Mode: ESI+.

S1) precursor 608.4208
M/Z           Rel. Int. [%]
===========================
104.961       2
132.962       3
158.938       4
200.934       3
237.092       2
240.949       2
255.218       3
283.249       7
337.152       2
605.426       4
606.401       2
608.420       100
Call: Best ion formula, uncertain: C31H64NO6P2+. A better scan would help confirm this. It comes off at 472 s.

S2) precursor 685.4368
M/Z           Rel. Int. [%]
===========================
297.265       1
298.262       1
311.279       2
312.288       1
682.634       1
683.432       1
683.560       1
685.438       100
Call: Ion formula C42H63NaO4P+; adduct and structure open. Another ion of the same compound would help confirm this. It comes off at 456 s.

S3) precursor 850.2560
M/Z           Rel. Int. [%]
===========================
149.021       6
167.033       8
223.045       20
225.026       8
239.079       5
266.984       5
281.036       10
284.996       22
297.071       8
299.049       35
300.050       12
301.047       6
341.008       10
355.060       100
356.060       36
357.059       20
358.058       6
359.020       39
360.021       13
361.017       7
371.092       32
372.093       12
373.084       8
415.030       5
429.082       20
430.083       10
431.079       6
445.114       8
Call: Best ion formula, uncertain: C42H44NO18+. Another ion of the same compound would help confirm this. (p = 0.82). It comes off at 452 s.
Fragment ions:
  m/z 167.033 C8H7O4+
  m/z 223.045 C7H11O8+
  m/z 281.036 C5H13O13+
  m/z 284.996 C6H7NO12+•
  m/z 300.050 C15H10NO6+
  m/z 356.060 C14H14NO10+
  m/z 371.092 C23H15O5+
  m/z 415.030 C19H11O11+
  m/z 429.082 C21H17O10+
  m/z 445.114 C22H21O10+

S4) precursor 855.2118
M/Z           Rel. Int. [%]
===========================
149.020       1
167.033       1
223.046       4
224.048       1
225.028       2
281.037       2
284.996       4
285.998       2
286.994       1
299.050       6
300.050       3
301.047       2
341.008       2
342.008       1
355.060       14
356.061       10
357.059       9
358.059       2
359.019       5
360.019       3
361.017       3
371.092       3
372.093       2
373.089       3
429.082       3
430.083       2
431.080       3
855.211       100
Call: Best ion formula, uncertain: C42H40NaO18+. A better scan would help confirm this. (p = 0.83). It comes off at 455 s.
Fragment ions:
  m/z 149.020 C6H6NaO3+
  m/z 223.046 C7H11O8+
  m/z 301.047 C17H10NaO4+
  m/z 357.059 C16H14NaO8+
  m/z 361.017 C14H10NaO10+
  m/z 371.092 C23H15O5+
  m/z 373.089 C17H18NaO8+
  m/z 429.082 C21H17O10+
  m/z 431.080 C15H20NaO13+
  m/z 855.211 precursor

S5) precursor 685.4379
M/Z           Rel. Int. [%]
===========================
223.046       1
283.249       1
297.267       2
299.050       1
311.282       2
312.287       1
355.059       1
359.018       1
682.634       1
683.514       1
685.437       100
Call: Best ion formula, uncertain: C37H67O7P2+. A better scan would help confirm this. It comes off at 422 s.

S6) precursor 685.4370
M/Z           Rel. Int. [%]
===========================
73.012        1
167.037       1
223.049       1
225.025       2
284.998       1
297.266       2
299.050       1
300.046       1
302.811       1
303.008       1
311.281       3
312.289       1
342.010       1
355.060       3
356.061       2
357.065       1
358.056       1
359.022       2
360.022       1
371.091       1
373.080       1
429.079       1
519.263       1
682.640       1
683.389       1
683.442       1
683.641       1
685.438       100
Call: Best ion formula, uncertain: C42H63NaO4P+. Another ion of the same compound would help confirm this. It comes off at 420 s.

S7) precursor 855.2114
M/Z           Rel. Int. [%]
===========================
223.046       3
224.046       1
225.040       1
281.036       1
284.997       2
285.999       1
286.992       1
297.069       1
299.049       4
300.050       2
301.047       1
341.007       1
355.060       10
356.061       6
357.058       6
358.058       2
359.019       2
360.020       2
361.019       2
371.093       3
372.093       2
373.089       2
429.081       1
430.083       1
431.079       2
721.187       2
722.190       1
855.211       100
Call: Best ion formula, uncertain: C42H40NaO18+. A better scan would help confirm this. (p = 0.82). It comes off at 450 s.
Fragment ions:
  m/z 225.040 C10H9O6+
  m/z 301.047 C17H10NaO4+
  m/z 357.058 C16H14NaO8+
  m/z 361.019 C16H9O10+
  m/z 373.089 C17H18NaO8+
  m/z 429.081 C21H17O10+
  m/z 431.079 C15H20NaO13+
  m/z 855.211 precursor

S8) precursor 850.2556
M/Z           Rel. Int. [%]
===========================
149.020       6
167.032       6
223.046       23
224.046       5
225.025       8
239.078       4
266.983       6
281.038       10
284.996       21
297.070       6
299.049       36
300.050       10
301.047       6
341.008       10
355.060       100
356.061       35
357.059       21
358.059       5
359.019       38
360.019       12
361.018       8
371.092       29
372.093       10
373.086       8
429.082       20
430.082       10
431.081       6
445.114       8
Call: Best ion formula, uncertain: C42H44NO18+. Another ion of the same compound would help confirm this. (p = 0.78). It comes off at 457 s.
Fragment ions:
  m/z 266.983 C3H7O14+
  m/z 284.996 C6H7NO12+•
  m/z 360.019 C12H10NO12+
  m/z 361.018 C16H9O10+
  m/z 371.092 C23H15O5+
  m/z 429.082 C21H17O10+
  m/z 430.082 C13H20NO15+
  m/z 431.081 C17H19O13+
  m/z 445.114 C22H21O10+

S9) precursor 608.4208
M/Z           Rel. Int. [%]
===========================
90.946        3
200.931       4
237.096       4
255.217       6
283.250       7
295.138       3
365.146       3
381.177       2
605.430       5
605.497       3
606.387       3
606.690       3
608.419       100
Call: Best ion formula, uncertain: C31H64NO6P2+. A better scan would help confirm this. It comes off at 476 s.

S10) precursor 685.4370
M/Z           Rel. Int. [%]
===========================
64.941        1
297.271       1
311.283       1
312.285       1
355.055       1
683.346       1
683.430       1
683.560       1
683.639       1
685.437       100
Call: Ion formula C42H63NaO4P+; adduct and structure open. Another ion of the same compound would help confirm this. It comes off at 454 s.

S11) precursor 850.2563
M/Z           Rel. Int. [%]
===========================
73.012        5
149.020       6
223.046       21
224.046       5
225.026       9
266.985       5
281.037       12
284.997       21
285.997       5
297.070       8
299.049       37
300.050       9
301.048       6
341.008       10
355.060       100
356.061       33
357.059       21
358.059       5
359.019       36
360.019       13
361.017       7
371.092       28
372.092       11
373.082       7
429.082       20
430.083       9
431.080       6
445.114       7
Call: Best ion formula, uncertain: C42H44NO18+. Another ion of the same compound would help confirm this. (p = 0.83). It comes off at 454 s.
Fragment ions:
  m/z 223.046 C7H11O8+
  m/z 281.037 C8H11NO10+•
  m/z 284.997 C6H7NO12+•
  m/z 300.050 C15H10NO6+
  m/z 371.092 C23H15O5+
  m/z 372.092 C15H18NO10+
  m/z 429.082 C21H17O10+
  m/z 445.114 C22H21O10+

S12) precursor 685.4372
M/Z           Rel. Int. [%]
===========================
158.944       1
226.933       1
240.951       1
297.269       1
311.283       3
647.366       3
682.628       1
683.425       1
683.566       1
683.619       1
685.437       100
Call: Ion formula C42H63NaO4P+; adduct and structure open. Another ion of the same compound would help confirm this. It comes off at 460 s.

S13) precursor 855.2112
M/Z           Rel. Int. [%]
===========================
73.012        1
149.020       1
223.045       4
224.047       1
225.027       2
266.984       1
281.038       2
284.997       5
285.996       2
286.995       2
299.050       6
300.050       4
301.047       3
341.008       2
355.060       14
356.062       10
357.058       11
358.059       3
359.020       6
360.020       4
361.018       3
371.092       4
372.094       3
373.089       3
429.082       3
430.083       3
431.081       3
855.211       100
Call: Best ion formula, uncertain: C42H40NaO18+. A better scan would help confirm this. (p = 0.78). It comes off at 457 s.
Fragment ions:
  m/z 149.020 C6H6NaO3+
  m/z 223.045 C7H11O8+
  m/z 285.996 C10H6O10+•
  m/z 301.047 C17H10NaO4+
  m/z 357.058 C16H14NaO8+
  m/z 361.018 C14H10NaO10+
  m/z 371.092 C23H15O5+
  m/z 373.089 C17H18NaO8+
  m/z 429.082 C21H17O10+
  m/z 855.211 precursor

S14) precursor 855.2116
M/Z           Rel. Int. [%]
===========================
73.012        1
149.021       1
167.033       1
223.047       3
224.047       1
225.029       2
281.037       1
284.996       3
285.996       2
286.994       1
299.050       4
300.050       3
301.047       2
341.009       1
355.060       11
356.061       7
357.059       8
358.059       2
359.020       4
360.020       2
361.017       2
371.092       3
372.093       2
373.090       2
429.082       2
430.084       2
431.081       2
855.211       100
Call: Best ion formula, uncertain: C42H40NaO18+. A better scan would help confirm this. (p = 0.83). It comes off at 454 s.
Fragment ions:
  m/z 149.021 C6H6NaO3+
  m/z 167.033 C8H7O4+
  m/z 224.047 C14H8O3+•
  m/z 285.996 C10H6O10+•
  m/z 301.047 C17H10NaO4+
  m/z 357.059 C16H14NaO8+
  m/z 361.017 C14H10NaO10+
  m/z 371.092 C23H15O5+
  m/z 373.090 C17H18NaO8+
  m/z 429.082 C21H17O10+
  m/z 855.211 precursor

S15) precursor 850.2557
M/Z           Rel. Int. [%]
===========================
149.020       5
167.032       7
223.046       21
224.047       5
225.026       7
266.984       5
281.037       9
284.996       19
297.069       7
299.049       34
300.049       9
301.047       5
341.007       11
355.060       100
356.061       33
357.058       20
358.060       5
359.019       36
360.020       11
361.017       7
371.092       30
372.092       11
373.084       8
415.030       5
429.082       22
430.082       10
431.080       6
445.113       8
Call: Best ion formula, uncertain: C42H44NO18+. Another ion of the same compound would help confirm this. (p = 0.81). It comes off at 456 s.
Fragment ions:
  m/z 266.984 C3H7O14+
  m/z 284.996 C6H7NO12+•
  m/z 371.092 C23H15O5+
  m/z 372.092 C15H18NO10+
  m/z 415.030 C19H11O11+
  m/z 429.082 C21H17O10+
  m/z 430.082 C13H20NO15+
  m/z 445.113 C22H21O10+

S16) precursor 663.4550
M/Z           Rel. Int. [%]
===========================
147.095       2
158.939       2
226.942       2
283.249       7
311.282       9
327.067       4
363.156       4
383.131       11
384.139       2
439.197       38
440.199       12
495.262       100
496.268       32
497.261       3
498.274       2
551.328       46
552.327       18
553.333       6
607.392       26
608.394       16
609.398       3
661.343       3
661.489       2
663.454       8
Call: Ion formula C42H64O4P+; adduct and structure open. A better scan would help confirm this. It comes off at 505 s.

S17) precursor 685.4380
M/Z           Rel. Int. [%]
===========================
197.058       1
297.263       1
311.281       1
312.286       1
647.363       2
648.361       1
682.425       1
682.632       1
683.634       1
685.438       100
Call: Ion formula C42H63NaO4P+; adduct and structure open. Another ion of the same compound would help confirm this. It comes off at 459 s.

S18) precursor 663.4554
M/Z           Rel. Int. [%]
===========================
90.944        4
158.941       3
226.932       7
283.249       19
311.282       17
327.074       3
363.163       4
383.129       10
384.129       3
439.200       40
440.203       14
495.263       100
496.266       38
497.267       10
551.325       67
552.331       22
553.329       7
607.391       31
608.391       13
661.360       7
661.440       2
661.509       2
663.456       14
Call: Ion formula C42H64O4P+; adduct and structure open. A better scan would help confirm this. It comes off at 502 s.

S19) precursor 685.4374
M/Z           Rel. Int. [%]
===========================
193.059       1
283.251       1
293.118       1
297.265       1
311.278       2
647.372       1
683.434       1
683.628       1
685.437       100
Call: Ion formula C42H63NaO4P+; adduct and structure open. Another ion of the same compound would help confirm this. It comes off at 458 s.

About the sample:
MS platform: impact HD
Preparation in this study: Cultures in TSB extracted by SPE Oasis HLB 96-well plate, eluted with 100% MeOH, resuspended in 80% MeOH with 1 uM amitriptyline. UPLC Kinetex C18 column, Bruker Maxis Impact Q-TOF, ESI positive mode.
Run type: pooled QC
Title: Human Skin Microbiome Isolates
